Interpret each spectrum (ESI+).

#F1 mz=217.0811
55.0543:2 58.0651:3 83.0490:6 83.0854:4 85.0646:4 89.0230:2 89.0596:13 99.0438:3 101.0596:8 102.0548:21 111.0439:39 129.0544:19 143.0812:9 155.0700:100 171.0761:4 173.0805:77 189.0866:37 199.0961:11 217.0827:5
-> C8H13N2O5+; most likely C8H12N2O5 as [M+H]+. No structure assigned. Elutes at 0.2 min.

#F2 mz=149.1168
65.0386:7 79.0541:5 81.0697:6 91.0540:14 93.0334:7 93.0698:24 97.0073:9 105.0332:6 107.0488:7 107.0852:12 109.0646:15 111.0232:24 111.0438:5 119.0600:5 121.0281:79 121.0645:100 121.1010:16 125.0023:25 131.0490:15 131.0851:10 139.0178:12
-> No annotation. Elutes at 4.0 min.

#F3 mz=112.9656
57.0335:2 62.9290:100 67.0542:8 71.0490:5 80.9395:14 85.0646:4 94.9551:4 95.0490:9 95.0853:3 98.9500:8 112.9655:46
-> Neutral losses: CH4O to 80.9395. Elutes at 1.7 min.

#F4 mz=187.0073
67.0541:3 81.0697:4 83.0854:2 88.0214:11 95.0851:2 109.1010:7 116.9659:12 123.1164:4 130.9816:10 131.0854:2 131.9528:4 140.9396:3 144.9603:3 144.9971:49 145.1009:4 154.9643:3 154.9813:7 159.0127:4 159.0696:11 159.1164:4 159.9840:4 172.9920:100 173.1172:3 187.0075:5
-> Neutral losses: C2H2O to 144.9971. Elutes at 5.0 min.

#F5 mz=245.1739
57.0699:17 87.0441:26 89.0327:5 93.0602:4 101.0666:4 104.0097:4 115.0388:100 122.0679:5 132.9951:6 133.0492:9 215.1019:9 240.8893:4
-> C13H25O4+; most likely C13H24O4 as [M+H]+. No structure assigned. Class: Fatty Acyls. Estimated probability 0.80. Elutes at 4.7 min.
Annotated peaks: 57.0699: C4H9+; 87.0441: C4H7O2+; 115.0388: C5H7O3+; 133.0492: C5H9O4+

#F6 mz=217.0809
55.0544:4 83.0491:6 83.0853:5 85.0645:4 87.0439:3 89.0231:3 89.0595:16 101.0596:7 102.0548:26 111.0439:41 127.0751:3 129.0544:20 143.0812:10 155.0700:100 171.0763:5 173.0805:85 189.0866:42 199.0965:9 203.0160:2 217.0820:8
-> C8H13N2O5+; most likely C8H12N2O5 as [M+H]+. No structure assigned. Elutes at 7.0 min.

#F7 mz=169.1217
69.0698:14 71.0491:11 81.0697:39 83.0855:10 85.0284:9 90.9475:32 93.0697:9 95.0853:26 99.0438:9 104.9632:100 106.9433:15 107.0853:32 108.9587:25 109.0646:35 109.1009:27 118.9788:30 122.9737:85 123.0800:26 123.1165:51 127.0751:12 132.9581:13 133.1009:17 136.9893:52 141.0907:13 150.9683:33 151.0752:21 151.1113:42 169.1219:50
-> C10H17O2+; most likely C10H16O2 as [M+H]+. No structure assigned. Elutes at 2.2 min.

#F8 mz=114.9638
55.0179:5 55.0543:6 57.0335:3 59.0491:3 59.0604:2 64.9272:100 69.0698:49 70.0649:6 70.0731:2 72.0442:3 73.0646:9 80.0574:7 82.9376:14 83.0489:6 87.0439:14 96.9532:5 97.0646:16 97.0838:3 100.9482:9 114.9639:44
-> Neutral losses: CH4O to 82.9376. Elutes at 1.7 min.

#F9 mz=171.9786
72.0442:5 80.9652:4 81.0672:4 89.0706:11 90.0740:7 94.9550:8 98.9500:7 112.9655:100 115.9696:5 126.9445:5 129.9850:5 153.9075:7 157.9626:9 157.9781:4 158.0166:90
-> Likely inorganic or metal-containing ion. Estimated probability 0.80. Elutes at 1.7 min.

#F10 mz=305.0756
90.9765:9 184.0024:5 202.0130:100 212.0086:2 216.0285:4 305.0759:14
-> Formula candidates: C14H13N2O6+ (score 0.37, explains 76%). Elutes at 1.8 min.

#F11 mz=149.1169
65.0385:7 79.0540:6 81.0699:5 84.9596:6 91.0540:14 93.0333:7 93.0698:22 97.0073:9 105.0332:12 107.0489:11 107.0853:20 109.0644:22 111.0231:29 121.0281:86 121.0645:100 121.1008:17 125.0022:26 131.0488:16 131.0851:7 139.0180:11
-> Not annotated. Elutes at 0.6 min.

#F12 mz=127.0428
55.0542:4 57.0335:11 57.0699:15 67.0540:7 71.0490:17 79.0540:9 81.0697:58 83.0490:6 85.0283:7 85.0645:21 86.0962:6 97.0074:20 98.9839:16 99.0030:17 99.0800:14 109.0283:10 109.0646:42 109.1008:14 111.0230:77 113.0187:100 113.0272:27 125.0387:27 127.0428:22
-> By mass alone: 79.0540 C6H7+. Elutes at 1.6 min.

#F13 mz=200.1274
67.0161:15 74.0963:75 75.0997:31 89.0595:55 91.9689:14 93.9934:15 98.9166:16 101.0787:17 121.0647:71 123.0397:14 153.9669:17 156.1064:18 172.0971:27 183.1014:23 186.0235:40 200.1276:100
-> Ion formula probably C10H18NO3+. Another ion of the same compound would help confirm this. Estimated probability 0.87. Elutes at 6.3 min.
Annotated peaks: 89.0595: C4H9O2+; 121.0647: C8H9O+ (C2H9NO2 lost); 172.0971: C8H14NO3+ (C2H4 lost); 183.1014: C10H15O3+ (NH3 lost); 200.1276: precursor

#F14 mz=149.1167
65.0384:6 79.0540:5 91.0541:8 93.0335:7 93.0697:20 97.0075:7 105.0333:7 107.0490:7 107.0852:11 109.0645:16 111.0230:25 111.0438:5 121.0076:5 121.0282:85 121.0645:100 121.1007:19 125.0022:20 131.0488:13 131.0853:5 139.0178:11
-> Unknown. Elutes at 6.9 min.

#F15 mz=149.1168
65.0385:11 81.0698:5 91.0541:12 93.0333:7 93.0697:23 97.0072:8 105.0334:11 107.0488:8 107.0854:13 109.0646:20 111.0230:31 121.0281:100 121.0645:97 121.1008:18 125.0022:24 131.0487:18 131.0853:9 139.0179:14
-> Not annotated. Elutes at 2.2 min.

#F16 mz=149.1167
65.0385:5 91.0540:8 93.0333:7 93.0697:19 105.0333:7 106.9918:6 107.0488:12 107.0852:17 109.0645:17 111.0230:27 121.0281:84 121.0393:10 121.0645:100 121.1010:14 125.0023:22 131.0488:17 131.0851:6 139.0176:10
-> No annotation. Elutes at 5.3 min.

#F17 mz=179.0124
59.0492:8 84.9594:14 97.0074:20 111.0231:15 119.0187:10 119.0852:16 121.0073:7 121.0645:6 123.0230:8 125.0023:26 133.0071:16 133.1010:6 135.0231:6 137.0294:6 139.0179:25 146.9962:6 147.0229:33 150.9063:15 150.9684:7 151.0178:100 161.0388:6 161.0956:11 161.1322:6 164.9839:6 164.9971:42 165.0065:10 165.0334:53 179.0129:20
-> Neutral losses: CO to 151.0178, CH2O2 to 133.0071. By mass alone: 59.0492 C3H7O+. Elutes at 1.6 min.

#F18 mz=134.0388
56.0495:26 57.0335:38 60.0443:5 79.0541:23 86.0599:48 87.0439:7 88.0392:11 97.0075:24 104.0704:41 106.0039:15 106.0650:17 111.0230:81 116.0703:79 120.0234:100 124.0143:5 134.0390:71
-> By mass alone: 87.0439 C4H7O2+, 57.0335 C3H5O+, 56.0495 C3H6N+. Elutes at 1.6 min.

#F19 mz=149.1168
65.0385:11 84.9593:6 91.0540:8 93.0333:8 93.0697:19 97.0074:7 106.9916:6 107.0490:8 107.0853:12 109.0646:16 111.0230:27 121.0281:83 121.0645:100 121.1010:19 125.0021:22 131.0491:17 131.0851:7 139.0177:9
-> Unknown. Elutes at 1.1 min.

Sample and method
Instrument: Q Exactive HF
Extract: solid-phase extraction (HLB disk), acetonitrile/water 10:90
Material: river surface water
Method: LC-HRMS Q Exactive HF, positive mode
Setting: river, Luxembourg monitoring
Dataset: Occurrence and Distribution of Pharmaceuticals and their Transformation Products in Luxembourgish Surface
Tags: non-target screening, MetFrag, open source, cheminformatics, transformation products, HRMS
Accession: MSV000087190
